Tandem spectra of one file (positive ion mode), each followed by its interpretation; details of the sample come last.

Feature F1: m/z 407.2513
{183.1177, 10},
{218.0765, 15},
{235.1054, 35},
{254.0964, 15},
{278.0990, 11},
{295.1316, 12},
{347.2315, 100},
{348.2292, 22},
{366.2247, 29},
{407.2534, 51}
Ion formula probably C20H36N2NaO5+. tR 318 s.
Peak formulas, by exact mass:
- m/z 407.2534 precursor
- m/z 366.2247 C18H33NNaO5+ (loss of C2H3N)
- m/z 278.0990 C12H17NNaO5+
- m/z 235.1054 C10H16N2NaO3+
- m/z 183.1177 C14H15+

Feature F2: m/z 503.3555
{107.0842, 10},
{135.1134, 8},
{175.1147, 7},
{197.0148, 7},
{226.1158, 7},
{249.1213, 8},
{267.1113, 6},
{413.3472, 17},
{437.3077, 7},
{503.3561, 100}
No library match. Formula: undetermined. tR 372 s.

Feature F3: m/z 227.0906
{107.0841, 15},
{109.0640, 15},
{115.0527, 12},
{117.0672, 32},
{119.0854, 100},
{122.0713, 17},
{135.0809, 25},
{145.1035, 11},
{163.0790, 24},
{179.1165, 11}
Ion formula probably C11H15O5+. tR 110 s.
Peak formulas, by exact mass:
- m/z 135.0809 C9H11O+ (loss of C2H4O4)
- m/z 119.0854 C9H11+
- m/z 109.0640 C7H9O+

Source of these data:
Organism: Atta texana
Instrument: maXis
Method: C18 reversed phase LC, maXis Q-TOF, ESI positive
Material: fungus garden
Extract: dichloromethane-methanol (2:1)
Setting: fungus garden layer D
Study: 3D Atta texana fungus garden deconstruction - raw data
Tags: Atta texana, Fungus-growing Atta texana
